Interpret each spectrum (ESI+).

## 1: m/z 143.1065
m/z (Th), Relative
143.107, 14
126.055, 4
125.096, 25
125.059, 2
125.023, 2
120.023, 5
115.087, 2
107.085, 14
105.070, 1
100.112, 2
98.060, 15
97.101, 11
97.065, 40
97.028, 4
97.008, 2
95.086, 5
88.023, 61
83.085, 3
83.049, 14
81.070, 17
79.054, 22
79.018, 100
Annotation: Likely formula C8H14O2 ([M+H]+, ion C8H15O2+). Much of the strong signal is not assigned to this ion. Retention 44 s.

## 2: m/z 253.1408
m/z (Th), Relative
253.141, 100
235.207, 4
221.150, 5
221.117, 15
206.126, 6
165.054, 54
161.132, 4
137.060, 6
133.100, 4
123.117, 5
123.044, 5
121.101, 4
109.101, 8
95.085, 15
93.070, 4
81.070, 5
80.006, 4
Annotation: Ion formula probably C12H22NaO4+. The call may need more than this one scan. Retention 296 s.

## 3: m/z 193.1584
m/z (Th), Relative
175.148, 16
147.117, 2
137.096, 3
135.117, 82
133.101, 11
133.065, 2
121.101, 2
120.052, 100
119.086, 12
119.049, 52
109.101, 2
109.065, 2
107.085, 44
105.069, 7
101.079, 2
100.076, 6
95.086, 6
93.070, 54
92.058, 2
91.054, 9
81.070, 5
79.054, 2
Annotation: Composition C13H21O+; not identified further. Retention 213 s.
Annotated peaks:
- 81.070: C6H9+
- 91.054: C7H7+
- 93.070: C7H9+
- 95.086: C7H11+
- 105.069: C8H9+
- 107.085: C8H11+
- 119.086: C9H11+
- 133.101: C10H13+
- 135.117: C10H15+
- 175.148: C13H19+

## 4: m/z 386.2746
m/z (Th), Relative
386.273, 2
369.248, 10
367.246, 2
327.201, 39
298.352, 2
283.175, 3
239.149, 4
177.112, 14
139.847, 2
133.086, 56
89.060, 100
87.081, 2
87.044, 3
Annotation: [M+NH4]+ of C17H36O8; best candidate, uncertain: CC(C)OCCOCCOCCOCCOCCOCCOCCO. Retention 154 s.
Annotated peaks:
- 89.060: C4H9O2+
- 133.086: C6H13O3+
- 177.112: C8H17O4+
- 327.201: C14H31O8+
- 369.248: C17H37O8+
- 386.273: C17H40NO8+ precursor
Chance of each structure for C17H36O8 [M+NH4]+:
- CC(C)OCCOCCOCCOCCOCCOCCOCCO (0.52)
- other (0.48)

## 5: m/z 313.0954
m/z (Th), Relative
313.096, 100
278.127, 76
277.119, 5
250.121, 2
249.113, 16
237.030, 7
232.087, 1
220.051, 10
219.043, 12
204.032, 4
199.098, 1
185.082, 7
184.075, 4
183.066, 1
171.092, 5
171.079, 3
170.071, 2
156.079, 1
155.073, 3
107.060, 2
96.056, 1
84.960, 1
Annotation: Ion formula probably C15H14ClN6+. Retention 180 s.
Annotated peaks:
- 171.092: C11H11N2+
- 185.082: C10H9N4+
- 204.032: C10H7ClN3+
- 219.043: C10H8ClN4+
- 220.051: C10H9ClN4+•
- 249.113: C15H13N4+
- 277.119: C15H13N6+
- 278.127: C15H14N6+•
- 313.096: C15H14ClN6+ precursor

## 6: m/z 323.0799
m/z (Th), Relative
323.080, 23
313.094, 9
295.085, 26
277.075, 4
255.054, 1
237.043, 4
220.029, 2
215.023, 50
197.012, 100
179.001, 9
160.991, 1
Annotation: Reads as metal adduct ion. Retention 209 s.

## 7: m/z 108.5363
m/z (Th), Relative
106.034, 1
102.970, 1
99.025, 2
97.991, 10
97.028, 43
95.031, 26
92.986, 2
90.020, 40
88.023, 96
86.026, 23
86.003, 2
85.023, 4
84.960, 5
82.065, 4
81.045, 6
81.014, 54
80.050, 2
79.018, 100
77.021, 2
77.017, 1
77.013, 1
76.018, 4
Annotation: Formula: undetermined. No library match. Retention 20 s.

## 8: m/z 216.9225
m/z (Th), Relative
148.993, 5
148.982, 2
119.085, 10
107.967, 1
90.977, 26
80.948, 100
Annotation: Reads as salt cluster ion (C2H2O4ClNa4+). Retention 314 s.

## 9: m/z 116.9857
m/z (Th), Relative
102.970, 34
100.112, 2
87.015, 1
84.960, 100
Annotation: Reads as inorganic or metal-containing ion. Retention 21 s.

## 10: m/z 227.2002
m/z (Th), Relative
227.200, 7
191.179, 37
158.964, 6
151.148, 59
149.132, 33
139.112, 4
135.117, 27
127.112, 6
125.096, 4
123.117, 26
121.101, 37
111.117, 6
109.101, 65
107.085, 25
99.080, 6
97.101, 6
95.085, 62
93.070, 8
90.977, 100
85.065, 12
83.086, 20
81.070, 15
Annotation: Likely formula C14H26O2 ([M+H]+, ion C14H27O2+). Retention 269 s.
Annotated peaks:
- 81.070: C6H9+
- 83.086: C6H11+
- 85.065: C5H9O+
- 93.070: C7H9+
- 95.085: C7H11+
- 97.101: C7H13+
- 99.080: C6H11O+
- 107.085: C8H11+
- 109.101: C8H13+
- 111.117: C8H15+
- 121.101: C9H13+
- 123.117: C9H15+
- 125.096: C8H13O+
- 127.112: C8H15O+
- 149.132: C11H17+
- 151.148: C11H19+
- 191.179: C14H23+
- 227.200: C14H27O2+ precursor

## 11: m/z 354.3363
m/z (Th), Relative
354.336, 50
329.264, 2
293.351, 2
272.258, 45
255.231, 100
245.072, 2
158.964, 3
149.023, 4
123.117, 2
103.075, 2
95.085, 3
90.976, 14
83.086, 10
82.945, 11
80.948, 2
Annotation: Likely formula C22H43NO2 ([M+H]+, ion C22H44NO2+). Retention 326 s.
Annotated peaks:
- 83.086: C6H11+
- 255.231: C16H31O2+
- 272.258: C16H34NO2+
- 354.336: C22H44NO2+ precursor

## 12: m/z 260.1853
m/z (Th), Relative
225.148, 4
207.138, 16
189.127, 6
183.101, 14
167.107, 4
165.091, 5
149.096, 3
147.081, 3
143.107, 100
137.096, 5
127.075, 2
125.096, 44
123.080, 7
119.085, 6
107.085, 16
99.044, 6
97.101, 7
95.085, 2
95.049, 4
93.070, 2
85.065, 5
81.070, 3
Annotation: Likely formula C13H22O4 ([M+NH4]+, ion C13H26NO4+). Retention 138 s.
Annotated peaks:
- 85.065: C5H9O+
- 95.049: C6H7O+
- 97.101: C7H13+
- 99.044: C5H7O2+
- 107.085: C8H11+
- 119.085: C9H11+
- 123.080: C8H11O+
- 125.096: C8H13O+
- 137.096: C9H13O+
- 143.107: C8H15O2+
- 165.091: C10H13O2+
- 183.101: C10H15O3+
- 189.127: C13H17O+
- 207.138: C13H19O2+
- 225.148: C13H21O3+

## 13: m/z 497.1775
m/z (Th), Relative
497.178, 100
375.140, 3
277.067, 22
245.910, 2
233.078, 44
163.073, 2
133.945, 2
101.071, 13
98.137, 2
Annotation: Ion formula probably C25H30NaO9+. Retention 319 s.
Annotated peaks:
- 163.073: C8H12NaO2+
- 233.078: C11H14NaO4+
- 277.067: C12H14NaO6+
- 375.140: C18H24NaO7+
- 497.178: C25H30NaO9+ precursor

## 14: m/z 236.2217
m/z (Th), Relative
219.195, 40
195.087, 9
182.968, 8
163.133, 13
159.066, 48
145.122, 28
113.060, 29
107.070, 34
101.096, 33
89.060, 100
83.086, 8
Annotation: [M+NH4]+ of C12H26O3, probably 1-[2-(2-butoxyethoxy)ethoxy]butane, CCCCOCCOCCOCCCC. Retention 282 s.
Annotated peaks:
- 83.086: C6H11+
- 101.096: C6H13O+
- 107.070: C4H11O3+
- 163.133: C8H19O3+
- 219.195: C12H27O3+
Chance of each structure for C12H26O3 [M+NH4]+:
- 1-[2-(2-butoxyethoxy)ethoxy]butane, CCCCOCCOCCOCCCC (0.78)
- other (0.22)

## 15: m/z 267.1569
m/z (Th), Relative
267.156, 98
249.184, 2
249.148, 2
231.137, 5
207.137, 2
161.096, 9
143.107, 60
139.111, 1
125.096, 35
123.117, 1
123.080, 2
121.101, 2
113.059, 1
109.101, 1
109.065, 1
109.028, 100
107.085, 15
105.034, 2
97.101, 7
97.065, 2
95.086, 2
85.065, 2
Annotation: Low-mass fragments fit 143.107 C8H15O2+, 97.101 C7H13+. Formula: undetermined. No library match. Retention 215 s.

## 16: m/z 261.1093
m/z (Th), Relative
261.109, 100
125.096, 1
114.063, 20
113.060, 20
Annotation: Ion formula probably C13H18NaO4+. Retention 234 s.

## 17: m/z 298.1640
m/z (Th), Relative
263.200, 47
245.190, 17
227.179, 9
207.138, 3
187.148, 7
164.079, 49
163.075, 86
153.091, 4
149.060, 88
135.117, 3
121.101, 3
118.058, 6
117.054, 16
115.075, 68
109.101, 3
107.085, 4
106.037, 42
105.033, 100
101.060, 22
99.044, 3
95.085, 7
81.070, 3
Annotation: Likely formula C15H20O5 ([M+NH4]+, ion C15H24NO5+). Retention 264 s.
Annotated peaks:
- 95.085: C7H11+
- 101.060: C5H9O2+
- 105.033: C7H5O+
- 115.075: C6H11O2+
- 117.054: C5H9O3+
- 149.060: C9H9O2+
- 163.075: C10H11O2+
- 187.148: C14H19+

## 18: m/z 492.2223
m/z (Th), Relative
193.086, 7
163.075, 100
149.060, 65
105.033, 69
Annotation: Likely formula C25H30O9 ([M+NH4]+, ion C25H34NO9+). Class: Benzene and substituted derivatives. A better scan would help confirm this. Retention 318 s.
Annotated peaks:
- 105.033: C7H5O+
- 149.060: C9H9O2+
- 163.075: C10H11O2+
- 193.086: C11H13O3+

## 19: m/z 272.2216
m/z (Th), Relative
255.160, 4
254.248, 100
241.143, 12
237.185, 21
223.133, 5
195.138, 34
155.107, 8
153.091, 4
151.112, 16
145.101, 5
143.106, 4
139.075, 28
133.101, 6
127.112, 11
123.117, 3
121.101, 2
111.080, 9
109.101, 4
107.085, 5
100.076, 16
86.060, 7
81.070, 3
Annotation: Ion formula probably C15H30NO3+. Retention 245 s.

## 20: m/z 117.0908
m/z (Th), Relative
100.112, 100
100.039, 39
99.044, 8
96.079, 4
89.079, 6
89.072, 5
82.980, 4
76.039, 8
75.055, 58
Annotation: Composition C6H13O2+; not identified further. A better scan would help confirm this. Much of the strong signal is not assigned to this ion. Retention 37 s.

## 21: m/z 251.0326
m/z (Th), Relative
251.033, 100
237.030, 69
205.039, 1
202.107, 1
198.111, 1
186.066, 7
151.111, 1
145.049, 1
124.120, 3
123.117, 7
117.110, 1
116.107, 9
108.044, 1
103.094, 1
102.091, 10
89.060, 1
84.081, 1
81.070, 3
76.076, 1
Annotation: Formula: undetermined. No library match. Retention 117 s.

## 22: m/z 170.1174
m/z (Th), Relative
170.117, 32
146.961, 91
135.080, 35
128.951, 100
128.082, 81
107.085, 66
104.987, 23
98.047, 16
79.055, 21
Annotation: Composition C9H16NO2+; not identified further. Retention 341 s.

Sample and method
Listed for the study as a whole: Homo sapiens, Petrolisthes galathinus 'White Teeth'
MS platform: Q Exactive
Study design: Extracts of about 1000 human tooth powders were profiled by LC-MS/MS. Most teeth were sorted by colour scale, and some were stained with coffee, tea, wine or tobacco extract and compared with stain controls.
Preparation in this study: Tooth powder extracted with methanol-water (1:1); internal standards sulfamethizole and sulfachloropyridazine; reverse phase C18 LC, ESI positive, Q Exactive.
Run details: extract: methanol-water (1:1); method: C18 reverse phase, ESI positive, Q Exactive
Title: phase2 1000 teeth
Keywords: Teeth, Stains
